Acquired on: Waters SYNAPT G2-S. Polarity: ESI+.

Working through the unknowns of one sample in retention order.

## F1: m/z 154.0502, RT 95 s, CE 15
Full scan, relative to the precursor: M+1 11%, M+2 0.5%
107.011	2
108.021	7
108.045	37	C6H6NO+ loss of CH2O2
109.048	2
110.062	7
111.064	5
113.963	3
115.941	3
120.084	2
123.007	2
130.062	2
136.041	2
139.031	2
140.035	7	C6H6NO3+ loss of CH2
149.048	2
154.050	100	C7H8NO3+ precursor
Assignment: Best ion formula, uncertain: C7H8NO3+. This scan alone may not settle the call. Confidence 0.87.
Candidates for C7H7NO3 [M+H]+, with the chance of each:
4% 5,6-dihydro-4H-cyclopenta[d][1,3]oxazole-6-carboxylic acid, O=C(O)C1CCc2ncoc21
4% 2-hydroxy-3-(1H-pyrrol-2-yl)prop-2-enoic acid, O=C(O)C(O)=Cc1ccc[nH]1
3% 5-hydroxy-6-methylpyridine-3-carboxylic acid, Cc1ncc(C(=O)O)cc1O
89% other

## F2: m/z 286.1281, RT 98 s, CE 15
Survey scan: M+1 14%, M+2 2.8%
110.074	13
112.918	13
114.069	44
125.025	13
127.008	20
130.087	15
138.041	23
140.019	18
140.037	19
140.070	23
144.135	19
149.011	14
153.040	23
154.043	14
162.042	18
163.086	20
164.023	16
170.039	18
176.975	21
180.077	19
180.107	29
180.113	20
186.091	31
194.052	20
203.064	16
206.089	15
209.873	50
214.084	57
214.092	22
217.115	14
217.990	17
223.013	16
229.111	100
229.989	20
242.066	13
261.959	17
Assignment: Best ion formula, uncertain: C13H20NO6+. This scan alone may not settle the call. Some main peaks are unassigned, so the spectrum may be mixed.

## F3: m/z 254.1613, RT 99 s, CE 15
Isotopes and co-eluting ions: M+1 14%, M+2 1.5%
100.074	3
122.098	5	C8H12N+
125.071	14	C6H9N2O+
154.072	3
166.134	2
167.118	27	C9H15N2O+ loss of C2H5N3O
168.122	3
194.130	9	C10H16N3O+ loss of CH4N2O
195.113	100	C10H15N2O2+ loss of CH5N3
196.116	14
254.160	13	C11H20N5O2+ precursor
Assignment: Tentatively Verpacamide A, NC(N)=NCCCC1NC(=O)C2CCCN2C1=O or a related isomer (C11H19N5O2, [M+H]+). Likely class: Carboxylic acids and derivatives. Confidence 0.67.
Candidates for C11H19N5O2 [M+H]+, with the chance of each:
67% Verpacamide A, NC(N)=NCCCC1NC(=O)C2CCCN2C1=O
33% other

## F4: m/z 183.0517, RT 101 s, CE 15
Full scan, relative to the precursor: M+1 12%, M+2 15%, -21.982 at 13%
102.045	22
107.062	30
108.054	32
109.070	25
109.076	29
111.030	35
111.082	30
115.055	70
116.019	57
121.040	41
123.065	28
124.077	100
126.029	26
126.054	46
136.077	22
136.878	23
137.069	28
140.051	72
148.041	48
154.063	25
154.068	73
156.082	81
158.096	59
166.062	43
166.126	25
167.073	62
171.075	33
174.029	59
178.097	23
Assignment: Composition C6H7N4O3+; not identified further. This scan alone may not settle the call. Some main peaks are unassigned, so the spectrum may be mixed.

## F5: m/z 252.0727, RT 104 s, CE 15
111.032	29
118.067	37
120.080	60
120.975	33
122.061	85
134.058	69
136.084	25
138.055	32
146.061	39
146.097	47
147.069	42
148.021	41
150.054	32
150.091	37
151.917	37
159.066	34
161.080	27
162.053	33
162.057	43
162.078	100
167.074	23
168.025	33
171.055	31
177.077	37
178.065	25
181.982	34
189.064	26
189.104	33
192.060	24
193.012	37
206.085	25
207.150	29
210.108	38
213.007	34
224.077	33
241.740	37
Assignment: Losses from the precursor: CO to 224.077. Formula: undetermined. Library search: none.

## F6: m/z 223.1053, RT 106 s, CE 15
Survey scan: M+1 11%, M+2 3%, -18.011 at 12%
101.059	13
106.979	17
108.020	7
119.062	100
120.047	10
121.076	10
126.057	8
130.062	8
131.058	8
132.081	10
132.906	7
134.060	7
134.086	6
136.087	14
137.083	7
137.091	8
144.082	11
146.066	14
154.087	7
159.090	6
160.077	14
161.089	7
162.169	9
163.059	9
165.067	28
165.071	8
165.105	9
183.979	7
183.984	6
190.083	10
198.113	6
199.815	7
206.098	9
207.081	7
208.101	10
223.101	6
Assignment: Low-mass fragments fit 154.087 C8H12NO2+. Formula: undetermined. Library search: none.

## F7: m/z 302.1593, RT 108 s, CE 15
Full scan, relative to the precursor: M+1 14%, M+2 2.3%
101.058	11
101.062	7
104.049	6	C7H6N+
110.070	5
111.044	8	C6H7O2+
113.024	10	C5H5O3+
113.060	37	C6H9O2+
114.064	7
121.030	10
123.009	8
123.045	7	C7H7O2+
127.038	6	C6H7O3+
129.055	100	C6H9O3+
129.102	4
134.059	9
138.002	7
139.041	5
141.020	8	C6H5O4+
141.055	13	C7H9O3+
144.101	16	C7H14NO2+
146.062	9
154.066	5	C11H8N+
156.012	8
168.076	8
168.087	4	C5H14NO5+
171.064	11
179.051	5
180.064	5
191.031	5
197.081	5	C10H13O4+
197.087	9
226.149	4
232.081	7	C9H14NO6+ loss of C5H10
243.168	4
250.745	5
302.161	50	C14H24NO6+ precursor
Assignment: Best ion formula, uncertain: C14H24NO6+. This scan alone may not settle the call. Confidence 0.79.

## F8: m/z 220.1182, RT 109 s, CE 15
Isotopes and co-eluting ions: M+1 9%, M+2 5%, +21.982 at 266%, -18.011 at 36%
103.051	13
103.056	20
104.049	20	C7H6N+
118.066	14	C8H8N+
120.081	48	C8H10N+
121.088	7
123.046	16
130.064	100	C9H8N+ loss of H10O5
131.071	7
132.044	70	C8H6NO+ loss of CH12O4
133.050	8
134.063	6
136.077	8	C8H10NO+ loss of CH8O4
136.092	7
148.045	10
148.073	14
148.087	6
151.010	9
155.084	7
157.073	10
157.080	8
158.061	81
159.062	7
160.113	8
164.071	7
165.024	9
174.056	6
175.060	7	C7H11O5+ loss of C2H7N
175.087	20
175.925	8
176.110	14
176.973	6
185.071	7
202.109	12	C9H16NO4+ loss of H2O
203.090	7
204.101	9
Assignment: [M+H]+ of C9H17NO5, probably pantothenic acid, CC(C)(CO)C(O)C(=O)NCCC(=O)O. This scan alone may not settle the call. Confidence 0.75.
Candidates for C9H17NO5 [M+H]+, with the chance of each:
75% pantothenic acid, CC(C)(CO)C(O)C(=O)NCCC(=O)O
3% 3-[(2,4-dihydroxy-4-methylpentanoyl)amino]propanoic acid, CC(C)(O)CC(O)C(=O)NCCC(=O)O
22% other

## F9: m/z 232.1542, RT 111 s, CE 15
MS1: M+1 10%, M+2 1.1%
106.027	6	C6H4NO+
106.122	7
107.049	30	C7H7O+
109.053	16
121.076	7
125.025	7
134.037	7
140.107	6	C8H14NO+ loss of C3H8O3
144.103	100	C7H14NO2+ loss of C4H8O2
145.106	6
145.974	7
146.059	7
146.998	6
149.175	6
151.057	6
158.059	9
158.076	6
161.199	7
162.056	7
166.034	9
172.102	8
173.081	42	C8H13O4+ loss of C3H9N
186.055	11
188.070	7
188.107	10
190.086	11
191.945	6
193.803	7
199.064	15
200.071	23
200.097	7
204.037	12
206.037	7
210.985	8
222.274	7
232.154	56	C11H22NO4+ precursor
Assignment: Best ion formula, uncertain: C11H22NO4+. Confidence 0.85.

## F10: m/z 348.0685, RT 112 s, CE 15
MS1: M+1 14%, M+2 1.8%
100.078	3
104.052	10
105.052	5
110.976	4
115.055	4	C9H7+
120.082	5	C8H10N+
130.064	3
132.045	38	C8H6NO+
133.049	6
134.976	3
137.060	4
162.922	3
164.003	4
164.932	3
166.065	5	C12H8N+
171.081	3
172.037	100	C8H7NNaO2+
173.038	17
173.089	5
176.070	7	C10H10NO2+
179.003	3
199.022	7	C6H8NaO6+
199.028	7
199.090	3
201.124	8
209.061	5
211.024	5	C9H7O6+
216.026	6	C9H7NNaO4+
227.101	3
234.081	4
246.074	5	C11H13NNaO4+
258.032	3
313.134	3
328.088	3
333.143	3
348.067	36	C14H15NNaO8+ precursor
Assignment: C14H15NNaO8+; most likely C14H15NO8 as [M+Na]+. No structure assigned. Likely class: Organooxygen compounds. This scan alone may not settle the call. Confidence 0.72.

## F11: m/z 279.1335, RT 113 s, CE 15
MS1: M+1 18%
102.056	3
103.055	8	C8H7+
107.050	26	C7H7O+
107.992	3
112.038	3
116.059	3
117.057	5
117.070	3
119.035	54	C4H7O4+
120.082	12	C8H10N+
122.097	3
126.022	3
128.063	5
129.068	7
130.050	33	C5H8NO3+
133.053	3
135.092	4	C8H11N2+
136.023	4
136.062	100
137.059	5	C8H9O2+
137.068	3
139.007	4
139.049	5	C6H7N2O2+
148.074	3
150.079	3
158.073	3
162.041	53
170.796	3
171.038	5
172.076	4
176.073	4
177.102	4
201.048	9
203.073	3
205.100	3
237.107	9
Assignment: C14H19N2O4+; most likely C14H18N2O4 as [M+H]+. No structure assigned. Likely class: Carboxylic acids and derivatives. This scan alone may not settle the call. Confidence 0.92.
Candidates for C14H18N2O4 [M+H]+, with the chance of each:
30% NC(Cc1ccccc1)C(=O)N1CC(O)CC1C(=O)O
4% NC(Cc1ccccc1)C(=O)OC1CNC(C(=O)O)C1
3% CC(=O)CC(N)C(=O)NC(Cc1ccccc1)C(=O)O (in silico)
63% other

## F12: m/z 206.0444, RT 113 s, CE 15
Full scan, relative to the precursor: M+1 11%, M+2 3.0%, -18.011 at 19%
103.056	2
104.051	8	C7H6N+
105.033	3
121.082	2
132.045	100	C8H6NO+ loss of C2H2O3
133.047	9
134.057	2
135.062	2
149.069	3
149.084	2
160.040	38	C9H6NO2+ loss of CH2O2
162.089	2
178.050	7	C9H8NO3+ loss of CO
Assignment: [M+H]+ of C10H7NO4, probably xanthurenic acid, O=C(O)c1cc(O)c2cccc(O)c2n1. Likely class: Quinolines and derivatives. Confidence 0.71.
Candidates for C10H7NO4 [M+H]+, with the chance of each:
71% xanthurenic acid, O=C(O)c1cc(O)c2cccc(O)c2n1
29% other

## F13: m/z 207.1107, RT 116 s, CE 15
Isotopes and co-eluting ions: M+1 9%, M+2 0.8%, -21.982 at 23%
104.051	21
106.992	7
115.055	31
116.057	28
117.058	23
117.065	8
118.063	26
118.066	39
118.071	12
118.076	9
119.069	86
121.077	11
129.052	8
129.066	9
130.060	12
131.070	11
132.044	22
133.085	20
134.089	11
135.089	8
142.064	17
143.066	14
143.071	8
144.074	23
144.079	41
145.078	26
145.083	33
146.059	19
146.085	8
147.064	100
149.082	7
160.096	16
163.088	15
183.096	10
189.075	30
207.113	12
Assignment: Low-mass fragments fit 117.065 C4H9N2O2+. Formula: undetermined. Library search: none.

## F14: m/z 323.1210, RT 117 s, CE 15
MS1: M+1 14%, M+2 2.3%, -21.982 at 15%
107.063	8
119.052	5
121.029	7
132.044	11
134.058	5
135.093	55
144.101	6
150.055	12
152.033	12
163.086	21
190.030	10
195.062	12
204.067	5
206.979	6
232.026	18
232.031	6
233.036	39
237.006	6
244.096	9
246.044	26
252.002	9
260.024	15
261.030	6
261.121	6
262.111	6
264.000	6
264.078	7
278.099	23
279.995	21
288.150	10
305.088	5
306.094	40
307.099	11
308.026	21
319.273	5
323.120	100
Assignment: Losses from the precursor: NH3 to 306.094, CH3NO to 278.099. Formula: undetermined. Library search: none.

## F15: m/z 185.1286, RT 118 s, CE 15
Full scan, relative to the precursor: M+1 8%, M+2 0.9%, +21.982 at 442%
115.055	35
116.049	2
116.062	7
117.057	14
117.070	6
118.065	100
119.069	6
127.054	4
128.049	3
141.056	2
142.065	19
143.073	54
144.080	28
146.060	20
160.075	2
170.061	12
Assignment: Best ion formula, uncertain: C9H17N2O2+. Some main peaks are unassigned, so the spectrum may be mixed.

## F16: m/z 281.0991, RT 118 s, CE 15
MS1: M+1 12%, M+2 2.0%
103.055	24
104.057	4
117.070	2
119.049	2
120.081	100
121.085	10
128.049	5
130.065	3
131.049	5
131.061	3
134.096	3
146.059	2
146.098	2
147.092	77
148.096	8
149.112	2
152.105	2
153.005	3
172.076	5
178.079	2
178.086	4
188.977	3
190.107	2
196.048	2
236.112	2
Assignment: C10H13N6O4+; most likely C10H12N6O4 as [M+H]+. No structure assigned. This scan alone may not settle the call. Confidence 0.73.
Candidates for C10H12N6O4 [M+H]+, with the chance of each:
15% 3-hydroxy-2-(7H-purin-6-ylcarbamoylamino)butanoic acid, CC(O)C(NC(=O)Nc1ncnc2nc[nH]c12)C(=O)O
85% other
